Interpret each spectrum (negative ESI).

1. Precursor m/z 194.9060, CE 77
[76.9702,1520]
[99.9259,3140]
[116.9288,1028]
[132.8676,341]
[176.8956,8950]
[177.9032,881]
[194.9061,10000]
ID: Reads as inorganic or metal-containing ion. Estimated probability 0.80. Retention time: 19.8 min.

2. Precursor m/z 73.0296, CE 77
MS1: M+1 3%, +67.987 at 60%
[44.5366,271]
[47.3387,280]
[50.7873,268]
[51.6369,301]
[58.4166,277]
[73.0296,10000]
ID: The ion is C3H5O2-. This scan alone may not settle the call. Retention time: 19.8 min.

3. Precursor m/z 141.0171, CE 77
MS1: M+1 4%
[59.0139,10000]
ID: Tentative composition C4H6NaO4-. Another ion of the same compound would help confirm this. Estimated probability 0.86. Retention time: 19.8 min.
Annotated peaks: m/z 59.0139 C2H3O2- (C2H3NaO2 lost)

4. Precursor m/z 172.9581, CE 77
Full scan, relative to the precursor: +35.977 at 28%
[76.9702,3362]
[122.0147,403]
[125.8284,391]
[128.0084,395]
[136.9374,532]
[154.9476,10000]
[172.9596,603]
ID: Reads as inorganic or metal-containing ion. This scan alone may not settle the call. Estimated probability 0.78. Retention time: 19.8 min.

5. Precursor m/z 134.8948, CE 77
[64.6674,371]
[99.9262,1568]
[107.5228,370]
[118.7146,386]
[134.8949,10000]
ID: Reads as inorganic or metal-containing ion. This scan alone may not settle the call. Estimated probability 0.78. The spectrum may be mixed. Retention time: 19.8 min.

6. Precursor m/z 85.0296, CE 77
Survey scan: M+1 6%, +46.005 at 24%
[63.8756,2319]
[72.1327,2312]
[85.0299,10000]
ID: The ion is C4H5O2-. This scan alone may not settle the call. Retention time: 19.8 min.

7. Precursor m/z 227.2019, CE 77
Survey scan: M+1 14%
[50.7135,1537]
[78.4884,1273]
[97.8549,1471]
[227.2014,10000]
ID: Tentative composition C14H27O2-. This scan alone may not settle the call. Retention time: 19.8 min.

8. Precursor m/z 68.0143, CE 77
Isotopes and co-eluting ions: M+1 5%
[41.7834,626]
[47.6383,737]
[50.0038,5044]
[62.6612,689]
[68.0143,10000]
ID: C3H2NO-; most likely C3H3NO as [M-H]-. No structure assigned. This scan alone may not settle the call. Estimated probability 0.85. Retention time: 19.8 min.
Annotated peaks: m/z 50.0038 C3N- (H2O lost); m/z 68.0143 precursor

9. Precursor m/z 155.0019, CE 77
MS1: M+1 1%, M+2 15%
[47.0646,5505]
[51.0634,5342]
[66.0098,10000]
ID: Tentative composition C3H7O5S-. This scan alone may not settle the call. Retention time: 19.8 min.

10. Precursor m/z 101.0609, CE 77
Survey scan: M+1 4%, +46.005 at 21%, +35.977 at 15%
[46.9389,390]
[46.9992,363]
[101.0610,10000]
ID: The ion is C5H9O2-. This scan alone may not settle the call. Retention time: 19.8 min.

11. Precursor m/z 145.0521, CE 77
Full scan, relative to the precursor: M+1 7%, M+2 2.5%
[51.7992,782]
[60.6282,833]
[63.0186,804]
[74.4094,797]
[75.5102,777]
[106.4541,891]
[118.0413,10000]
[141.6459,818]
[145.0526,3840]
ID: C7H5N4-; most likely C7H6N4 as [M-H]-. No structure assigned. This scan alone may not settle the call. Estimated probability 0.86. Retention time: 19.8 min.
Annotated peaks: m/z 118.0413 C6H4N3- (HCN lost); m/z 145.0526 precursor

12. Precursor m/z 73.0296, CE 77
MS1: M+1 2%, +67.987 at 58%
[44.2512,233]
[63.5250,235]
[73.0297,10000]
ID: The ion is C3H5O2-. This scan alone may not settle the call. Retention time: 19.8 min.

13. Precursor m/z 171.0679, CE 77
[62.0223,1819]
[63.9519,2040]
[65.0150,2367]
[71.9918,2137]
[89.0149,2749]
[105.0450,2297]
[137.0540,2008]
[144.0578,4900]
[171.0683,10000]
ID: C9H7N4-; most likely C9H8N4 as [M-H]-. No structure assigned. This scan alone may not settle the call. Estimated probability 0.84. The spectrum may be mixed. Retention time: 19.8 min.
Chance of each structure for C9H8N4 [M-H]-: C=C1CC(C)=NC(C#N)=C(C#N)N1 (0.11); 2-[1-(cyanomethyl)pyrrolidin-2-ylidene]propanedinitrile, N#CCN1CCCC1=C(C#N)C#N (0.03); 5,7-dimethyl-6H-1,4-diazepine-2,3-dicarbonitrile, CC1=NC(C#N)=C(C#N)N=C(C)C1 (0.03); other (0.83)
Annotated peaks: m/z 65.0150 C3HN2-; m/z 105.0450 C6H5N2- (C3H2N2 lost); m/z 144.0578 C8H6N3- (HCN lost); m/z 171.0683 precursor

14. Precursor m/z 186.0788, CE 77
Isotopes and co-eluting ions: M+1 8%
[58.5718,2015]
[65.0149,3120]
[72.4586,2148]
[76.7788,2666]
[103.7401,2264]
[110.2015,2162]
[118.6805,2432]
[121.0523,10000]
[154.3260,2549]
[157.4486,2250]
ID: The ion is C9H8N5-. Some main peaks are unassigned, so the spectrum may be mixed. Retention time: 19.8 min.

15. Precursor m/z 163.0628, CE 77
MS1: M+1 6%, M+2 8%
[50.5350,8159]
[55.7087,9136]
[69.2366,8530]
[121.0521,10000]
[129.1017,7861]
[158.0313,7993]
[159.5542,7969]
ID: The ion is C7H7N4O-. This scan alone may not settle the call. Some main peaks are unassigned, so the spectrum may be mixed. Retention time: 19.8 min.

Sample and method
Source: Escherichia coli
Mass spectrometer: Thermo Orbitrap Exploris 240
Run details: treatment: untreated growth control; strain: clinical isolate; time: 2 h; material: bacterial cell pellet
Title: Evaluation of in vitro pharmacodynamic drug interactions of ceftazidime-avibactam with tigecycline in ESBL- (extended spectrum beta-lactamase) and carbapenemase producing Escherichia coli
